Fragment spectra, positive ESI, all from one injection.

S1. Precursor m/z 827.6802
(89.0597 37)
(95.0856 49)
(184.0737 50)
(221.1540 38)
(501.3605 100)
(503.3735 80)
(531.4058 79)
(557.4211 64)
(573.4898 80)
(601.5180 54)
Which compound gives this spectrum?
Fragments with one fitting formula: 95.0856 C7H11+, 89.0597 C4H9O2+. Commonly read as 89.0597 (polyethylene glycol unit), though other structures fit. Formula: undetermined. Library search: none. The spectrum may be mixed. RT 8.8 min. Collision energy 35.

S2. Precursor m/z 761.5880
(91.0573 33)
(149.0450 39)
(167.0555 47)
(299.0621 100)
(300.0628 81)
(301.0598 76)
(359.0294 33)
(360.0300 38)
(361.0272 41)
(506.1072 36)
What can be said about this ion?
Formula: undetermined. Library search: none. RT 9.0 min. Collision energy 35.

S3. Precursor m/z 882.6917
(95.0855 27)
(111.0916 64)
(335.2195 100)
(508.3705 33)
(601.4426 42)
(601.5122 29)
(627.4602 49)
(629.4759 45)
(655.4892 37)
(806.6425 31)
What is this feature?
Fragments with one fitting formula: 111.0916 C6H11N2+, 95.0855 C7H11+. Formula: undetermined. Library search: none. The spectrum may be mixed. RT 9.1 min. Collision energy 35.

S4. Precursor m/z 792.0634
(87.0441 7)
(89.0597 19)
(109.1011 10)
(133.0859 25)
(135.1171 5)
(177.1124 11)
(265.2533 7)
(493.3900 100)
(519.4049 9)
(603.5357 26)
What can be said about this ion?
Fragments with one fitting formula: 135.1171 C10H15+, 109.1011 C8H13+, 89.0597 C4H9O2+, 87.0441 C4H7O2+. Commonly read as 89.0597 (polyethylene glycol unit), though other structures fit. Formula: undetermined. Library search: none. The spectrum may be mixed. RT 9.5 min. Collision energy 35.

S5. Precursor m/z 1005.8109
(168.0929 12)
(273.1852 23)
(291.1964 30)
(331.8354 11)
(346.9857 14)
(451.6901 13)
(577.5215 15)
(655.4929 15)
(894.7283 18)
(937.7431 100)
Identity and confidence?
Formula: undetermined. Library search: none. RT 10.0 min. Collision energy 35.

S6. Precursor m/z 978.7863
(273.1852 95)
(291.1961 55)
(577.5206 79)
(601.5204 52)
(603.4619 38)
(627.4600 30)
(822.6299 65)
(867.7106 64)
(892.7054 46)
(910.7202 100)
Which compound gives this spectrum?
Mass differences fit C5H8 to 910.7202. Formula: undetermined. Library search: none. RT 10.0 min. Collision energy 35.

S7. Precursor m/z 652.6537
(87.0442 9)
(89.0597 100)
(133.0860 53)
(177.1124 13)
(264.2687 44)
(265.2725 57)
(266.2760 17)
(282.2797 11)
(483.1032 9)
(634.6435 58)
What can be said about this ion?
Tentatively the lipid Cer 42:1;O2 (C42H83NO3, [M+H]+). What was isolated is the M+2 isotope of that ion. RT 10.6 min. Collision energy 35.

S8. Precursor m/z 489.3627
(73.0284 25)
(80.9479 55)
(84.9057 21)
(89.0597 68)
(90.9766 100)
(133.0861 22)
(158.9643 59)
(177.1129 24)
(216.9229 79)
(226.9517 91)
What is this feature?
Fragments with one fitting formula: 89.0597 C4H9O2+, 73.0284 C3H5O2+. Commonly read as 89.0597 (polyethylene glycol unit), though other structures fit. Formula: undetermined. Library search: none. RT 11.1 min. Collision energy 35.

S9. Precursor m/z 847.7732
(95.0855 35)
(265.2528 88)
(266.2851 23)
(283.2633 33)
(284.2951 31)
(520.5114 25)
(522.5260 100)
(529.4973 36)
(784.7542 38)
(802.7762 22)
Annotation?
Fragments with one fitting formula: 95.0855 C7H11+. Formula: undetermined. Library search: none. The spectrum may be mixed. RT 11.3 min. Collision energy 35.

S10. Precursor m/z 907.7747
(95.0854 1) C7H11+
(100.8620 1)
(100.8663 2)
(135.1169 1) C10H15+
(603.5365 4) C39H71O4+
(605.5455 1)
(606.5455 1)
(607.5489 1)
(625.5179 7)
(907.7737 100) C57H104NaO6+ precursor
Identity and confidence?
Ion formula probably C57H104NaO6+. RT 12.9 min. Collision energy 35.

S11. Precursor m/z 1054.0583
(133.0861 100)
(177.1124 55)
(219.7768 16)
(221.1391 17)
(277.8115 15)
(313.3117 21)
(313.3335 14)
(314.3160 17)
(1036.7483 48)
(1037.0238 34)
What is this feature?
Formula: undetermined. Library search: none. RT 13.5 min. Collision energy 35.

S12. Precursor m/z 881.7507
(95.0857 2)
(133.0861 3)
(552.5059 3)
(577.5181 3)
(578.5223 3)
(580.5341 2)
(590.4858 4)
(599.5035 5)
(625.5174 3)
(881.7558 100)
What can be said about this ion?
Fragments with one fitting formula: 95.0857 C7H11+. Formula: undetermined. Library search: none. RT 13.5 min. Collision energy 35.

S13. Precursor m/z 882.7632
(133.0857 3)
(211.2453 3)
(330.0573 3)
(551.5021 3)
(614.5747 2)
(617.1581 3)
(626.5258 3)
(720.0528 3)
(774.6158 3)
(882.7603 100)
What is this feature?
Ion formula probably C55H102NaO6+. What was isolated is the M+1 isotope of that ion. RT 13.6 min. Collision energy 35.

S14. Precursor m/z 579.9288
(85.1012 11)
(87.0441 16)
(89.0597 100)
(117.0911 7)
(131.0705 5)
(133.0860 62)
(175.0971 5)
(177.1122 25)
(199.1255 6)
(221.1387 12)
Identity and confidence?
Fragments with one fitting formula: 117.0911 C6H13O2+, 89.0597 C4H9O2+, 87.0441 C4H7O2+, 85.1012 C6H13+. Commonly read as 89.0597 (polyethylene glycol unit), though other structures fit. Formula: undetermined. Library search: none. The spectrum may be mixed. RT 14.9 min. Collision energy 35.

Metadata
Instrument: Obitrap ID-X Tribrid
Run details: run type: pooled QC; method: reversed-phase C18, positive ESI, lipidomics; material: Bone
Data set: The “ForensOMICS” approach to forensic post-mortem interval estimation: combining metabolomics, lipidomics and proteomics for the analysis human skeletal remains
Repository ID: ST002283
